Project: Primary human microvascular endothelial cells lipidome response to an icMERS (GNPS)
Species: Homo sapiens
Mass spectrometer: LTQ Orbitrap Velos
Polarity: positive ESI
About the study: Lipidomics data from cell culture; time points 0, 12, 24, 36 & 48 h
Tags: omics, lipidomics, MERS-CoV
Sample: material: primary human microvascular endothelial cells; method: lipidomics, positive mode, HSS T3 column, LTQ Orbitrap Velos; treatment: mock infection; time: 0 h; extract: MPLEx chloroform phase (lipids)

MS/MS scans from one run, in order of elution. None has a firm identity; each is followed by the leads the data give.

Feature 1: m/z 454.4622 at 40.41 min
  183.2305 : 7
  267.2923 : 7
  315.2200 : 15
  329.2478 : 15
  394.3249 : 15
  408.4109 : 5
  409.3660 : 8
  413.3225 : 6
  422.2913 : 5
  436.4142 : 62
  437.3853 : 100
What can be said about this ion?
Best ion formula, uncertain: C29H60NO2+. This scan alone may not settle the call. Some main peaks are unassigned, so the spectrum may be mixed.

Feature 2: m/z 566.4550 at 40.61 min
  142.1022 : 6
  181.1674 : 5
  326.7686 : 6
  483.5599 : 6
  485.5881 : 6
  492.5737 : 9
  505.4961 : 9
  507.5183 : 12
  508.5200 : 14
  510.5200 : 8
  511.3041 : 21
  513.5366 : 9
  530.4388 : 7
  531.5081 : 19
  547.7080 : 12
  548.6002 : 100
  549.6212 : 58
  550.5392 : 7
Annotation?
The ion is C30H65NO6P+. This scan alone may not settle the call. Some main peaks are unassigned, so the spectrum may be mixed.

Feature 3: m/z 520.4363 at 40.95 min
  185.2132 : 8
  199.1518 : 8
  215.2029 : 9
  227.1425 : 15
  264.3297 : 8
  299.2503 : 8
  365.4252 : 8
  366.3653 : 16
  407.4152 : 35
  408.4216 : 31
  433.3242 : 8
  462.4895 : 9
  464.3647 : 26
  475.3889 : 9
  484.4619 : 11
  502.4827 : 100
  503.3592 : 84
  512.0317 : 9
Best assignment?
Best ion formula, uncertain: C32H58NO4+. Some main peaks are unassigned, so the spectrum may be mixed.

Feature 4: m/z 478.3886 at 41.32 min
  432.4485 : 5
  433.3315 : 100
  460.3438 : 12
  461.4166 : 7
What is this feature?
Best ion formula, uncertain: C29H52NO4+.
Peak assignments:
  433.3315: C27H45O4+ loss of C2H7N
Possible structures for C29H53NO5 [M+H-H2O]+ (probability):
  Orlistat, CCCCCCCCCCCC(CC1OC(=O)C1CCCCCC)OC(=O)C(CC(C)C)NC=O: 30%
  something else: 70%

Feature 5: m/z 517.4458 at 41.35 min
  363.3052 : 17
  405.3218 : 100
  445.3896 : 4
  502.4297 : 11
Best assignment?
Candidate ion formulas, none certain: C30H61O6+ (score 0.33, explains 53%). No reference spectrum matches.

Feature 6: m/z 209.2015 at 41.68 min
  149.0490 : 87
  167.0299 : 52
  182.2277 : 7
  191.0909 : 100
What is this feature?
The ion is C13H25N2+. This scan alone may not settle the call. Some main peaks are unassigned, so the spectrum may be mixed.

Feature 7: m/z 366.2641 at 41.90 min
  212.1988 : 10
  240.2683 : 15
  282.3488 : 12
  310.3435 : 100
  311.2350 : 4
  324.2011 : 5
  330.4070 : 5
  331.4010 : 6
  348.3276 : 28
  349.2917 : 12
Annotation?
Best ion formula, uncertain: C21H36NO4+. Some main peaks are unassigned, so the spectrum may be mixed.

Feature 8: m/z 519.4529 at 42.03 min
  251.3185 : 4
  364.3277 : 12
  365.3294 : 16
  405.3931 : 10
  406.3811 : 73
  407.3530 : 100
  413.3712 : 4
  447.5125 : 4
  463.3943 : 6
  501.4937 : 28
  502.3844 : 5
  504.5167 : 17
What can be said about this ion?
Candidate ion formulas, none certain: C32H59N2O3+ (score 0.09, explains 36%). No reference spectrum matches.

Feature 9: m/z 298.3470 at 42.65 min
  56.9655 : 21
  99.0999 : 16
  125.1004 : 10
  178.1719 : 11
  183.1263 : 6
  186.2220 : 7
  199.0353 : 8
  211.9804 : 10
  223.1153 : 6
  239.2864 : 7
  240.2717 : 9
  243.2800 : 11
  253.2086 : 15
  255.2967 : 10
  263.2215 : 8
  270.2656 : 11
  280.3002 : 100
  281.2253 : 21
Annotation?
Best ion formula, uncertain: C20H44N+. Some main peaks are unassigned, so the spectrum may be mixed.

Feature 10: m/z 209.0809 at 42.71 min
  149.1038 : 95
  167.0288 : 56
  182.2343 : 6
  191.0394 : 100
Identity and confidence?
Best ion formula, uncertain: C11H13O4+. This scan alone may not settle the call. Some main peaks are unassigned, so the spectrum may be mixed.

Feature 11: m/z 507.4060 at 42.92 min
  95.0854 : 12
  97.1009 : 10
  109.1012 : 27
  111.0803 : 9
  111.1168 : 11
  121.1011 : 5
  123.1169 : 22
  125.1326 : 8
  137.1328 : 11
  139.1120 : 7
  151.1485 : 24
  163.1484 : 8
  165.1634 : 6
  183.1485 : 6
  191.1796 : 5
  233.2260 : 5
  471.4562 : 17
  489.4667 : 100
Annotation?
Fragments with one fitting formula: 165.1634 C12H21+, 163.1484 C12H19+, 151.1485 C11H19+, 139.1120 C9H15O+, 137.1328 C10H17+, 125.1326 C9H17+, 123.1169 C9H15+, 111.1168 C8H15+, 111.0803 C7H11O+, 109.1012 C8H13+, 97.1009 C7H13+, 95.0854 C7H11+. Formula: undetermined. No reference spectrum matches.

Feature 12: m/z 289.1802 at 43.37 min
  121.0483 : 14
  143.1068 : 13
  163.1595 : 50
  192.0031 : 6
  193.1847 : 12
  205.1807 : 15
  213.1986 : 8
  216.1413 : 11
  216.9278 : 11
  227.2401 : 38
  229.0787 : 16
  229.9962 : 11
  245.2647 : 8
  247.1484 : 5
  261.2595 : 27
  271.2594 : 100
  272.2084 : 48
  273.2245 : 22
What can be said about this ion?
Best ion formula, uncertain: C18H25O3+. Another ion of the same compound would help confirm this. Some main peaks are unassigned, so the spectrum may be mixed.

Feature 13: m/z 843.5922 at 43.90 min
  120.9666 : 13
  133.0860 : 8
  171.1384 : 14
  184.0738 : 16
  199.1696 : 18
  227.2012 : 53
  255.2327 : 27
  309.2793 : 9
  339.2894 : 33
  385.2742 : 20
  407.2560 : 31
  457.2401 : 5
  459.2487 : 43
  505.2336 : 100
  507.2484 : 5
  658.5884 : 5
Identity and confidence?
Fragments with one fitting formula: 171.1384 C10H19O2+, 133.0860 C6H13O3+. Formula: undetermined. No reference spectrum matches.

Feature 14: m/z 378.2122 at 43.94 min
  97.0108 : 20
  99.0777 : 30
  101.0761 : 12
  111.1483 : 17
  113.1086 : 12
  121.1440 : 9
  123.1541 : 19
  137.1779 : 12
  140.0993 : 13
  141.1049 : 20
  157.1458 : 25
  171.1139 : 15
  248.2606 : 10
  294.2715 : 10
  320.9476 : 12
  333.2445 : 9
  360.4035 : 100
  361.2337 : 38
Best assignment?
Best ion formula, uncertain: C17H32NO8+. This scan alone may not settle the call. Some main peaks are unassigned, so the spectrum may be mixed.

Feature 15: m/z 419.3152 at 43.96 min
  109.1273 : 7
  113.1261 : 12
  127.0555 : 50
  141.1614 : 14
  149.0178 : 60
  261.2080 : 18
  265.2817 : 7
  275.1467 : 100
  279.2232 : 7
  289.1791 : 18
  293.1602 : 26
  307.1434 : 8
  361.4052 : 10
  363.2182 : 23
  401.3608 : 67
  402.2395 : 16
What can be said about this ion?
The ion is C26H43O4+. This scan alone may not settle the call.
